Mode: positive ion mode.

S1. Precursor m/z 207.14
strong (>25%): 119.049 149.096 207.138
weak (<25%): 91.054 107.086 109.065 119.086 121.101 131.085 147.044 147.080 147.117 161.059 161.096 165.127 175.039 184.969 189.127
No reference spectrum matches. No formula scored well. By mass alone: 119.086 C9H11+, 109.065 C7H9O+, 107.086 C8H11+, 91.054 C7H7+. RT = 2.1 min

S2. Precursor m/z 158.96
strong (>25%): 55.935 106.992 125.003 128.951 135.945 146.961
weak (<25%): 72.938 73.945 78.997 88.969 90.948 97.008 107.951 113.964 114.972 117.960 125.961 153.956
Likely inorganic or metal-containing ion. Confidence 0.80. RT = 2.1 min

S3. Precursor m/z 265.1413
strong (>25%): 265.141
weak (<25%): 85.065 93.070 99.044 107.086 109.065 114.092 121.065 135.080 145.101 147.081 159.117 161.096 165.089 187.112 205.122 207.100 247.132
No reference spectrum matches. No formula scored well. By mass alone: 114.092 C6H12NO+, 109.065 C7H9O+, 107.086 C8H11+, 99.044 C5H7O2+, 93.070 C7H9+, 85.065 C5H9O+. RT = 2.1 min

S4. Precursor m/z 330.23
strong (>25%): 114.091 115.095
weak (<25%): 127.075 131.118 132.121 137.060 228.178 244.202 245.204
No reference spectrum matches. No formula scored well. By mass alone: 131.118 C6H15N2O+, 127.075 C7H11O2+, 114.091 C6H12NO+. RT = 2.2 min

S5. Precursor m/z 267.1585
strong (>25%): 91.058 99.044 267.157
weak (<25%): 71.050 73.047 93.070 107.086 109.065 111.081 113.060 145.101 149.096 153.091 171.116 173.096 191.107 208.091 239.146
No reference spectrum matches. No formula scored well. By mass alone: 149.096 C10H13O+, 113.060 C6H9O2+, 111.081 C7H11O+, 109.065 C7H9O+, 107.086 C8H11+, 99.044 C5H7O2+, 93.070 C7H9+, 71.050 C4H7O+. RT = 2.2 min

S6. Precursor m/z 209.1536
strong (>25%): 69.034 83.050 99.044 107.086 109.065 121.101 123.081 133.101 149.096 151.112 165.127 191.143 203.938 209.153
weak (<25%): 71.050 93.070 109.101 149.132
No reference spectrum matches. No formula scored well. By mass alone: 151.112 C10H15O+, 149.132 C11H17+, 149.096 C10H13O+, 123.081 C8H11O+, 109.101 C8H13+, 109.065 C7H9O+, 107.086 C8H11+, 99.044 C5H7O2+, 93.070 C7H9+, 83.050 C5H7O+, 71.050 C4H7O+, 69.034 C4H5O+. RT = 2.2 min

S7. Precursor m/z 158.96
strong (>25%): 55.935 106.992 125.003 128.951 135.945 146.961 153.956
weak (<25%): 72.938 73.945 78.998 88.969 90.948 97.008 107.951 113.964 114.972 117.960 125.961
Likely inorganic or metal-containing ion. Confidence 0.80. RT = 2.2 min

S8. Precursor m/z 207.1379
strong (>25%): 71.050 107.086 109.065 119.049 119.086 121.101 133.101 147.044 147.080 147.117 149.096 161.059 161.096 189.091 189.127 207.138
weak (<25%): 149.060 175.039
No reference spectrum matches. No formula scored well. By mass alone: 161.096 C11H13O+, 149.096 C10H13O+, 147.080 C10H11O+, 119.086 C9H11+, 109.065 C7H9O+, 107.086 C8H11+, 71.050 C4H7O+. RT = 2.2 min

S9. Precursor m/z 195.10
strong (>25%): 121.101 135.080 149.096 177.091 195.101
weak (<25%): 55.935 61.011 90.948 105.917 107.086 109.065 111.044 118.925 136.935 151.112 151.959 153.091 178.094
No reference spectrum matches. No formula scored well. By mass alone: 151.112 C10H15O+, 149.096 C10H13O+, 135.080 C9H11O+, 111.044 C6H7O2+, 109.065 C7H9O+, 107.086 C8H11+. RT = 2.3 min

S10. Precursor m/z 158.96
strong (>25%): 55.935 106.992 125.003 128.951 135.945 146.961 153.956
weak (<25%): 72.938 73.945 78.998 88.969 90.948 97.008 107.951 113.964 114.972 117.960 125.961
Likely inorganic or metal-containing ion. Confidence 0.80. RT = 2.4 min

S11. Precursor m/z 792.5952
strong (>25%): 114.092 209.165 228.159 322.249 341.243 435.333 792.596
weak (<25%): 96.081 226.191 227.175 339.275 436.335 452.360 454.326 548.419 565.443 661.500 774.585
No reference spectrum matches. No formula scored well. By mass alone: 114.092 C6H12NO+, 96.081 C6H10N+. RT = 2.4 min

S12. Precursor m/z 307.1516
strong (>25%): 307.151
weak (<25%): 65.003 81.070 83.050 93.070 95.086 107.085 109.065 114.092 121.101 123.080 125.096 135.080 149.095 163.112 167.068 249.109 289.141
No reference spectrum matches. No formula scored well. By mass alone: 163.112 C11H15O+, 135.080 C9H11O+, 125.096 C8H13O+, 123.080 C8H11O+, 114.092 C6H12NO+, 109.065 C7H9O+, 107.085 C8H11+, 95.086 C7H11+, 93.070 C7H9+, 81.070 C6H9+. RT = 2.1 min

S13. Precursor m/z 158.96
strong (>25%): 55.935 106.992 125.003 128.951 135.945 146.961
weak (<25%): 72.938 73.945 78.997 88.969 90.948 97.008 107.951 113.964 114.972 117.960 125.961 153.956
Likely inorganic or metal-containing ion. Confidence 0.80. RT = 2.4 min

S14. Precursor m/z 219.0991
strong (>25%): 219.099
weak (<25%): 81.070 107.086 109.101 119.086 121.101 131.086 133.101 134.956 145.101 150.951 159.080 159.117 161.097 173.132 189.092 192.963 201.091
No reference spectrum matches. No formula scored well. By mass alone: 119.086 C9H11+, 109.101 C8H13+, 107.086 C8H11+, 81.070 C6H9+. RT = 2.2 min

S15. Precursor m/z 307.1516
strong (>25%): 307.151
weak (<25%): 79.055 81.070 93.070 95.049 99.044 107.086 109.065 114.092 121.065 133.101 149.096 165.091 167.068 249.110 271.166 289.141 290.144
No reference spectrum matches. No formula scored well. By mass alone: 165.091 C10H13O2+, 149.096 C10H13O+, 121.065 C8H9O+, 114.092 C6H12NO+, 109.065 C7H9O+, 107.086 C8H11+, 99.044 C5H7O2+, 95.049 C6H7O+, 93.070 C7H9+, 81.070 C6H9+, 79.055 C6H7+. RT = 2.2 min

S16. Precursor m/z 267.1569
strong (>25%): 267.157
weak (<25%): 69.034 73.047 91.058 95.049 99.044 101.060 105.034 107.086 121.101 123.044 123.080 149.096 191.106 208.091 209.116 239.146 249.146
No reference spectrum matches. No formula scored well. By mass alone: 149.096 C10H13O+, 101.060 C5H9O2+, 99.044 C5H7O2+, 69.034 C4H5O+. RT = 2.4 min

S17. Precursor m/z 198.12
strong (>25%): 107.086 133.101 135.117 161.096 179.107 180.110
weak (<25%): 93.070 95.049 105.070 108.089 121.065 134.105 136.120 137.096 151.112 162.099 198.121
Likely Loliolide, CC1(C)CC(O)CC2(C)OC(=O)C=C12 (C11H16O3, [M+H]+). Likely class: Benzofurans. What was isolated is the M+1 isotope of that ion. Confidence 0.79. RT = 2.3 min

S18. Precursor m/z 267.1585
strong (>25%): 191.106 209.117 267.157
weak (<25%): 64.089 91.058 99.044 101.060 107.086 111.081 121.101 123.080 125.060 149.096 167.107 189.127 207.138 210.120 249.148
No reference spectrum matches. No formula scored well. By mass alone: 125.060 C7H9O2+, 123.080 C8H11O+, 111.081 C7H11O+, 107.086 C8H11+, 101.060 C5H9O2+, 99.044 C5H7O2+. RT = 2.4 min

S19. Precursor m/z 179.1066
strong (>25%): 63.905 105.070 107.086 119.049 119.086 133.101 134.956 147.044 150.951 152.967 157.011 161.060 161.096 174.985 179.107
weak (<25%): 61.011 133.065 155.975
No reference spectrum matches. No formula scored well. By mass alone: 133.065 C9H9O+, 119.086 C9H11+, 107.086 C8H11+, 105.070 C8H9+. RT = 2.4 min

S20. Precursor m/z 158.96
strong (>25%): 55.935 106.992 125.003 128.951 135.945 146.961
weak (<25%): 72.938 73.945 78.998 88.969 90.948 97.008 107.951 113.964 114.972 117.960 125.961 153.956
Likely inorganic or metal-containing ion. Confidence 0.80. RT = 2.2 min

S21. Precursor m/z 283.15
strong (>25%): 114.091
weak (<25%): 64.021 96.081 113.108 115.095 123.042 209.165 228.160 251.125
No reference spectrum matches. No formula scored well. By mass alone: 114.091 C6H12NO+, 113.108 C6H13N2+. RT = 2.1 min

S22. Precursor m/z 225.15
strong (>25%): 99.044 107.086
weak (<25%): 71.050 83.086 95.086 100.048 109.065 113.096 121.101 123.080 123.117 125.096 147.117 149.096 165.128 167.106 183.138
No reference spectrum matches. No formula scored well. By mass alone: 165.128 C11H17O+, 149.096 C10H13O+, 125.096 C8H13O+, 123.117 C9H15+, 123.080 C8H11O+, 113.096 C7H13O+, 109.065 C7H9O+, 107.086 C8H11+, 99.044 C5H7O2+, 71.050 C4H7O+. RT = 2.3 min

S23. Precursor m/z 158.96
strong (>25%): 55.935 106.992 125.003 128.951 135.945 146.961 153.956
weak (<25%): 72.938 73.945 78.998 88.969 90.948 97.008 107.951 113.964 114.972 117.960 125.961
Likely inorganic or metal-containing ion. Confidence 0.80. RT = 2.3 min

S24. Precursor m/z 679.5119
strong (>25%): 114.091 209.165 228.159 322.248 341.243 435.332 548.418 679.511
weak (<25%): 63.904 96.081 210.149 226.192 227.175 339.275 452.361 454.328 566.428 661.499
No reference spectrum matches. No formula scored well. By mass alone: 114.091 C6H12NO+, 96.081 C6H10N+. RT = 2.3 min

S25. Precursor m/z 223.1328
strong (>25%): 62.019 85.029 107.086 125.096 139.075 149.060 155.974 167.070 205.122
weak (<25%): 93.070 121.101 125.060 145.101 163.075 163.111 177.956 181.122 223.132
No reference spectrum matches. No formula scored well. By mass alone: 125.096 C8H13O+, 125.060 C7H9O2+, 107.086 C8H11+, 93.070 C7H9+, 85.029 C4H5O2+. RT = 2.2 min

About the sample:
Organism or sample type: Euphorbiaceae
Acquired on: Q-Exactive Plus
Preparation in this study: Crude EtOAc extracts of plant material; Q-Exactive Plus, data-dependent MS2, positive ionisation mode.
This injection: material: plant crude extract; extract: ethyl acetate; setting: New Caledonia; method: Q-Exactive Plus, ddMS2, positive mode
Study: New Caledonian Euphorbiaceae part1
